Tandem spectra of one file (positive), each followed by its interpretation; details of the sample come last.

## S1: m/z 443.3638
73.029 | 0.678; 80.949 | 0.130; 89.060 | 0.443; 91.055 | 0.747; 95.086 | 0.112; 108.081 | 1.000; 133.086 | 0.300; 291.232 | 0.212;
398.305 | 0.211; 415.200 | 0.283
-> By mass alone: 108.081 C7H10N+, 95.086 C7H11+, 91.055 C7H7+, 89.060 C4H9O2+, 73.029 C3H5O2+. Possible markers: 91.055 (benzyl or tropylium), 89.060 (polyethylene glycol unit). Eluted at 5.8 min.

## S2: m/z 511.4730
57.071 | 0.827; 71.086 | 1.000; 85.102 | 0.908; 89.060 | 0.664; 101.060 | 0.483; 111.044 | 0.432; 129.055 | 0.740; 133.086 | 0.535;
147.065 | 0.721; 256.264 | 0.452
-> Ion formula C32H63O4+; adduct and structure open. This scan alone may not settle the call. Estimated probability 0.96. Eluted at 5.9 min.
Assigned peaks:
- 57.071 = C4H9+
- 71.086 = C5H11+
- 85.102 = C6H13+
- 101.060 = C5H9O2+
- 111.044 = C6H7O2+
- 129.055 = C6H9O3+
- 147.065 = C6H11O4+

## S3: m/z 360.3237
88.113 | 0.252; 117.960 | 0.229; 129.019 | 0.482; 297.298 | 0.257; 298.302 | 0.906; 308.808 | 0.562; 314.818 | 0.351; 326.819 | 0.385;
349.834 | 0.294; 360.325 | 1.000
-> Ion formula C22H43NNaO+; adduct and structure open. This ion alone may not settle the call. Much of the strong signal is not assigned to this ion. Eluted at 6.1 min.

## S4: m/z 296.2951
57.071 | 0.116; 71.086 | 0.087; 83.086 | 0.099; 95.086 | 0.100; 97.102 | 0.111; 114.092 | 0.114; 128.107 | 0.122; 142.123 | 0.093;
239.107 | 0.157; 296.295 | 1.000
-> Ion formula C19H38NO+; adduct and structure open. Estimated probability 0.99. Eluted at 5.9 min.
Assigned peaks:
- 57.071 = C4H9+
- 71.086 = C5H11+
- 83.086 = C6H11+
- 95.086 = C7H11+
- 97.102 = C7H13+ (loss of C12H25NO)
- 114.092 = C6H12NO+ (loss of C13H26)
- 128.107 = C7H14NO+ (loss of C12H24)
- 142.123 = C8H16NO+ (loss of C11H22)
- 296.295 = C19H38NO+ precursor

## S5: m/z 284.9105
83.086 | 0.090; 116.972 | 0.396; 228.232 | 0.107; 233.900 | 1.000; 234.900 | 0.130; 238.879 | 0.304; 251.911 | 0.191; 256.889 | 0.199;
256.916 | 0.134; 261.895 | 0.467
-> Likely inorganic or metal-containing ion. Estimated probability 0.80. Eluted at 5.7 min.

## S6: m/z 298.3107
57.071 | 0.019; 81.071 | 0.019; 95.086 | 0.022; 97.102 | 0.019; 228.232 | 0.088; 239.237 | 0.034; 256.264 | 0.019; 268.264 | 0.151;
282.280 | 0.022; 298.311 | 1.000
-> Ion C19H40NO+, likely [M+H]+ of C19H39NO; structure open. Estimated probability 0.82. Eluted at 6.1 min.
Assigned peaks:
- 57.071 = C4H9+
- 81.071 = C6H9+
- 95.086 = C7H11+
- 97.102 = C7H13+
- 228.232 = C14H30NO+ (loss of C5H10)
- 239.237 = C16H31O+ (loss of C3H9N)
- 256.264 = C16H34NO+ (loss of C3H6)
- 268.264 = C17H34NO+ (loss of C2H6)
- 282.280 = C18H36NO+ (loss of CH4)
- 298.311 = C19H40NO+ precursor

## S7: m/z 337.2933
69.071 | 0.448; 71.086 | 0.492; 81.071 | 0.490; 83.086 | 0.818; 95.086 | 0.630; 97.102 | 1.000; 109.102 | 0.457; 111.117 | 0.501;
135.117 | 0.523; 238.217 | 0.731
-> By mass alone: 135.117 C10H15+, 111.117 C8H15+, 109.102 C8H13+, 97.102 C7H13+, 95.086 C7H11+, 83.086 C6H11+, 81.071 C6H9+, 71.086 C5H11+, 69.071 C5H9+. Eluted at 5.8 min.

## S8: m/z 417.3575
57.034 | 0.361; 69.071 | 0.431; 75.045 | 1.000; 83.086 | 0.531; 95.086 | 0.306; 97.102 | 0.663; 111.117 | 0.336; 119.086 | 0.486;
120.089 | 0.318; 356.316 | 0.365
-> Ion C24H49O5+, likely [M+H]+ of C24H48O5; structure open. Estimated probability 0.84. Eluted at 6.1 min.
Assigned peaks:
- 57.034 = C3H5O+
- 69.071 = C5H9+
- 75.045 = C3H7O2+
- 83.086 = C6H11+
- 95.086 = C7H11+
- 97.102 = C7H13+
- 111.117 = C8H15+
- 119.086 = C9H11+
Possible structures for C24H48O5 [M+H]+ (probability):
- CCCCCCCCC=CCCCCCCCCOCC(O)COCC(O)CO 0.44
- CCCCCCCCC=CCCCCCCCCOC(CO)COCC(O)CO 0.12
- other 0.44

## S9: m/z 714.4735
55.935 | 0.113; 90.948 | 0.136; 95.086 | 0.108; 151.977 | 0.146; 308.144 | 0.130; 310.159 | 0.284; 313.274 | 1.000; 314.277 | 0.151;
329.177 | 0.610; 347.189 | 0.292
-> By mass alone: 95.086 C7H11+. Eluted at 5.9 min.

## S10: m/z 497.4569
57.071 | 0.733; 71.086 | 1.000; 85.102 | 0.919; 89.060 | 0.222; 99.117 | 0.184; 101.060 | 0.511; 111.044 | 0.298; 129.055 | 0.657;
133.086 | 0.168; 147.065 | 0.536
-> Tentative composition C31H61O4+. Estimated probability 0.78. Eluted at 5.8 min.
Assigned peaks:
- 57.071 = C4H9+
- 71.086 = C5H11+
- 85.102 = C6H13+
- 99.117 = C7H15+
- 101.060 = C5H9O2+
- 111.044 = C6H7O2+
- 129.055 = C6H9O3+
- 147.065 = C6H11O4+

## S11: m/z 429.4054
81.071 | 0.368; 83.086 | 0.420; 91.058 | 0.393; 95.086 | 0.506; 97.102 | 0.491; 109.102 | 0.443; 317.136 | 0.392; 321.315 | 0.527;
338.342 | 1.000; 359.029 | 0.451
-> Tentative composition C25H53N2O3+. Estimated probability 0.78. Eluted at 5.8 min.
Assigned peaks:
- 81.071 = C6H9+
- 83.086 = C6H11+
- 95.086 = C7H11+
- 97.102 = C7H13+
- 109.102 = C8H13+
- 321.315 = C22H41O+ (loss of C3H12N2O2)
- 338.342 = C22H44NO+ (loss of C3H9NO2)

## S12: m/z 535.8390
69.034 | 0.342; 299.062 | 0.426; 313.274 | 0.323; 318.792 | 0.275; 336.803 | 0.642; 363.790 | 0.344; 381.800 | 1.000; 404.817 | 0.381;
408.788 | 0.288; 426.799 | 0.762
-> Likely inorganic or metal-containing ion. Estimated probability 0.80. Eluted at 5.9 min.

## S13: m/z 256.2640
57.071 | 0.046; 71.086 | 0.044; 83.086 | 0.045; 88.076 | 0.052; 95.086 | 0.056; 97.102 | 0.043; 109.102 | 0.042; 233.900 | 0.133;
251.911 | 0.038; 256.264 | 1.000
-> Ion C16H34NO+, likely [M+H]+ of C16H33NO; structure open. Estimated probability 0.72. Eluted at 6.0 min.
Assigned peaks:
- 57.071 = C4H9+ (loss of C12H25NO)
- 71.086 = C5H11+ (loss of C11H23NO)
- 83.086 = C6H11+ (loss of C10H23NO)
- 88.076 = C4H10NO+ (loss of C12H24)
- 95.086 = C7H11+ (loss of C9H23NO)
- 97.102 = C7H13+ (loss of C9H21NO)
- 109.102 = C8H13+ (loss of C8H21NO)
- 256.264 = C16H34NO+ precursor
Possible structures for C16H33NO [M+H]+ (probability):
- Palmitamide, CCCCCCCCCCCCCCCC(N)=O 0.18
- other 0.82

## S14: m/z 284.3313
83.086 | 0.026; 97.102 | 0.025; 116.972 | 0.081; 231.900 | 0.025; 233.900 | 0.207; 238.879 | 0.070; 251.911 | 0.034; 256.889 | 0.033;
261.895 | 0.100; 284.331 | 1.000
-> Likely inorganic or metal-containing ion. Estimated probability 0.80. Eluted at 5.8 min.

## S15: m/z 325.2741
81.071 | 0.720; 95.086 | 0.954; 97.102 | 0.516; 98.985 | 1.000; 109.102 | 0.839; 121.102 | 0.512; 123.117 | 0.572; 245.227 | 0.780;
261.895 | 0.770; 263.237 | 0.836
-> Ion formula C20H37O3+; adduct and structure open. Estimated probability 0.99. Eluted at 5.8 min.
Assigned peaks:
- 81.071 = C6H9+
- 95.086 = C7H11+
- 97.102 = C7H13+
- 109.102 = C8H13+
- 121.102 = C9H13+
- 123.117 = C9H15+
- 245.227 = C18H29+ (loss of C2H8O3)
- 263.237 = C18H31O+ (loss of C2H6O2)

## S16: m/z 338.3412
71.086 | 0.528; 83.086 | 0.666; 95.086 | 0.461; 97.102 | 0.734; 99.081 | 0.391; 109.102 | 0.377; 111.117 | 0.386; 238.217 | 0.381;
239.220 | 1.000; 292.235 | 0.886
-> A weak lead: FA 22:1 amide, C22H43NO, [M+H]+. Estimated probability 0.59. Eluted at 5.7 min.
Assigned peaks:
- 71.086 = C5H11+
- 83.086 = C6H11+
- 95.086 = C7H11+
- 97.102 = C7H13+
- 99.081 = C6H11O+
- 109.102 = C8H13+
- 111.117 = C8H15+
- 238.217 = C15H28NO+ (loss of C7H16)

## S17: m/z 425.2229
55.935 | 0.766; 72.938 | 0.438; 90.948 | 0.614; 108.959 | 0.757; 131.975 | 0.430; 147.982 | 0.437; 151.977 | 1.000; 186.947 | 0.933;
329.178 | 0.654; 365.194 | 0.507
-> No annotation. Eluted at 5.8 min.

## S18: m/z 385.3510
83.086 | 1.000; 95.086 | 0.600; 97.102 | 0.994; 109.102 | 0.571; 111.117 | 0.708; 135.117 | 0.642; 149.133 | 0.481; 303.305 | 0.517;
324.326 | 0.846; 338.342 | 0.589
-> Ion formula C23H46NO3+; adduct and structure open. The selected precursor is its M+1 isotope peak. Estimated probability 0.95. Eluted at 6.0 min.

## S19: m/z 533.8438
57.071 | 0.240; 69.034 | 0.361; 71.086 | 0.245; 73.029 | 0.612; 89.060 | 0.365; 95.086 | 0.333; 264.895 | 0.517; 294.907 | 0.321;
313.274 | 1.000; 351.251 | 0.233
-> Likely inorganic or metal-containing ion. This scan alone may not settle the call. Estimated probability 0.78. Eluted at 5.9 min.

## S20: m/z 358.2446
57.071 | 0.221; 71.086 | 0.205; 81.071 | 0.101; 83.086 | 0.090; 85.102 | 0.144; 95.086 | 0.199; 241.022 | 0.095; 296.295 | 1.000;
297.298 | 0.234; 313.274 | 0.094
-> By mass alone: 95.086 C7H11+, 85.102 C6H13+, 83.086 C6H11+, 81.071 C6H9+, 71.086 C5H11+, 57.071 C4H9+. Eluted at 5.9 min.

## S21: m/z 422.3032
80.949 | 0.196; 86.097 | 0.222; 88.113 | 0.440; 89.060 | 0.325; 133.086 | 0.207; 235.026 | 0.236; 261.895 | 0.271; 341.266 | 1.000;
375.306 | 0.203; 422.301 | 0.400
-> Tentative composition C23H45KNO3+. This ion alone may not settle the call. Eluted at 6.1 min.

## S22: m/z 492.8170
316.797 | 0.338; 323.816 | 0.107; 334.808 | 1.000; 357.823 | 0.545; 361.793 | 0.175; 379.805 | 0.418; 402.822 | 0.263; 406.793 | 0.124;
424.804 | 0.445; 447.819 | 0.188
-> Likely inorganic or metal-containing ion. Estimated probability 0.80. Eluted at 5.8 min.

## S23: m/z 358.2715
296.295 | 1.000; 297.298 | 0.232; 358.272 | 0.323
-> Tentative composition C21H37NNaO2+. This ion alone may not settle the call. Much of the strong signal is not assigned to this ion. Eluted at 5.7 min.

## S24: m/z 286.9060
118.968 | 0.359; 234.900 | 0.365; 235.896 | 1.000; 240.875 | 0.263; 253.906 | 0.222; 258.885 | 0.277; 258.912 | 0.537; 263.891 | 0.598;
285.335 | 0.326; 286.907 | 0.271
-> Likely inorganic or metal-containing ion. Estimated probability 0.80. Eluted at 5.8 min.

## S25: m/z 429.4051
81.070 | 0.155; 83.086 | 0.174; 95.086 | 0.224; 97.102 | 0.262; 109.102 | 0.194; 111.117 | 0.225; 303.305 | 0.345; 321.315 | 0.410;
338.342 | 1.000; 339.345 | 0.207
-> Tentative composition C25H53N2O3+. This scan alone may not settle the call. Estimated probability 0.74. Eluted at 6.1 min.
Assigned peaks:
- 81.070 = C6H9+
- 83.086 = C6H11+
- 95.086 = C7H11+
- 97.102 = C7H13+
- 109.102 = C8H13+
- 111.117 = C8H15+
- 303.305 = C22H39+ (loss of C3H14N2O3)
- 321.315 = C22H41O+ (loss of C3H12N2O2)
- 338.342 = C22H44NO+ (loss of C3H9NO2)

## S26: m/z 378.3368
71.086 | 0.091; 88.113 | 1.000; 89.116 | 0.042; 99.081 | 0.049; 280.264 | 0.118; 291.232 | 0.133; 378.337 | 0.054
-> Ion C24H44NO2+, likely [M+H]+ of C24H43NO2; structure open. Estimated probability 0.82. Eluted at 6.1 min.
Assigned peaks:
- 71.086 = C5H11+
- 88.113 = C5H14N+
- 99.081 = C6H11O+
- 280.264 = C18H34NO+ (loss of C6H10O)
- 291.232 = C19H31O2+ (loss of C5H13N)
- 378.337 = C24H44NO2+ precursor

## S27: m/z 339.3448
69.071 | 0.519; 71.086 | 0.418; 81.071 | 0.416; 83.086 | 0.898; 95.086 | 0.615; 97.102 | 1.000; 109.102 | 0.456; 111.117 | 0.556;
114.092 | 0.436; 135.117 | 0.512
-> [M+H]+ of FA 22:1 amide, C22H43NO. The selected precursor is its M+1 isotope peak. Estimated probability 0.93. Eluted at 5.7 min.

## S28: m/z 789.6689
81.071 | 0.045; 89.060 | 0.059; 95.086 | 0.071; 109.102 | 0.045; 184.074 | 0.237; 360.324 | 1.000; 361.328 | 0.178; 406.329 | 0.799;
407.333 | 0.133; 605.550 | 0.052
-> By mass alone: 95.086 C7H11+, 89.060 C4H9O2+. Eluted at 6.1 min.

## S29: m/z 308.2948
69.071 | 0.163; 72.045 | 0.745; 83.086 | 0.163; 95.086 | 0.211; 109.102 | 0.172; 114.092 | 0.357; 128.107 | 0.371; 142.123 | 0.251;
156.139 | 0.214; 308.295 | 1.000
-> A weak lead: FA 18:2 amide of dimethylamine, C20H37NO, [M+H]+. Estimated probability 0.61. Eluted at 6.1 min.
Assigned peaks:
- 69.071 = C5H9+
- 72.045 = C3H6NO+
- 83.086 = C6H11+
- 95.086 = C7H11+
- 109.102 = C8H13+ (loss of C12H25NO)
- 114.092 = C6H12NO+ (loss of C14H26)
- 128.107 = C7H14NO+ (loss of C13H24)
- 142.123 = C8H16NO+ (loss of C12H22)
- 156.139 = C9H18NO+ (loss of C11H20)
- 308.295 = C20H38NO+ precursor

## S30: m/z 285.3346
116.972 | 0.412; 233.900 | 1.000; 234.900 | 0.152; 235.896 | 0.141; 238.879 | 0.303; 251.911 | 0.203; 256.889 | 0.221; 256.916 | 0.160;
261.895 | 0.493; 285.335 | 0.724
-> Likely inorganic or metal-containing ion. Estimated probability 0.80. Eluted at 5.9 min.

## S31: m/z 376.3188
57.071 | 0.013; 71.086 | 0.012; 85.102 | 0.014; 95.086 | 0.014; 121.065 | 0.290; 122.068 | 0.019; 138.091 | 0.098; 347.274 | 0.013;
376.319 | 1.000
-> Tentative composition C22H43NNaO2+. This ion alone may not settle the call. Estimated probability 0.90. Eluted at 5.7 min.
Assigned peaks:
- 57.071 = C4H9+
- 71.086 = C5H11+
- 85.102 = C6H13+
- 95.086 = C7H11+
- 121.065 = C8H9O+
- 138.091 = C8H12NO+
- 376.319 = C22H43NNaO2+ precursor

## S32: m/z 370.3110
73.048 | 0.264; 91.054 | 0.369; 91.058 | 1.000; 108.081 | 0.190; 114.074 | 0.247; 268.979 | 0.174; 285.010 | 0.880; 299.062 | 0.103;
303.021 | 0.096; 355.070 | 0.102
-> Ion formula C25H40NO+; adduct and structure open. Much of the strong signal is not assigned to this ion. Eluted at 6.0 min.

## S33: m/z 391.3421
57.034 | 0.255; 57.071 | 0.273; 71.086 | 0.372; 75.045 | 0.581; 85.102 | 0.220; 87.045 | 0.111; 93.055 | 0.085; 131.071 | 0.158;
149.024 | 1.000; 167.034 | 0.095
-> Ion formula C22H47O5+; adduct and structure open. Estimated probability 0.98. Eluted at 6.0 min.
Assigned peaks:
- 57.034 = C3H5O+
- 57.071 = C4H9+
- 71.086 = C5H11+
- 75.045 = C3H7O2+
- 85.102 = C6H13+
- 87.045 = C4H7O2+
- 93.055 = C3H9O3+
- 131.071 = C6H11O3+

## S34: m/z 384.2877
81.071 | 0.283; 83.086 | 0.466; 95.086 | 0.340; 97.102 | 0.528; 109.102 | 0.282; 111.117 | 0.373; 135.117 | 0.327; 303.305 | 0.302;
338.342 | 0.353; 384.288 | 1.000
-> A weak lead: FA 19:3;O amide of pyrrolidine, C23H39NO2, [M+Na]+. This ion alone may not settle the call. Estimated probability 0.51. Eluted at 6.0 min.
Assigned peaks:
- 81.071 = C6H9+
- 83.086 = C6H11+
- 95.086 = C7H11+
- 97.102 = C7H13+
- 109.102 = C8H13+
- 111.117 = C8H15+
- 135.117 = C10H15+
- 303.305 = C22H39+ (loss of CNNaO2)
- 384.288 = C23H39NNaO2+ precursor

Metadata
Instrument: Q Exactive Plus
Study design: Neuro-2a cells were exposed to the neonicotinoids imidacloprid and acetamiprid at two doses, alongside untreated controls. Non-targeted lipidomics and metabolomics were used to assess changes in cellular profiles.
Sample metadata: run type: pooled QC
Project: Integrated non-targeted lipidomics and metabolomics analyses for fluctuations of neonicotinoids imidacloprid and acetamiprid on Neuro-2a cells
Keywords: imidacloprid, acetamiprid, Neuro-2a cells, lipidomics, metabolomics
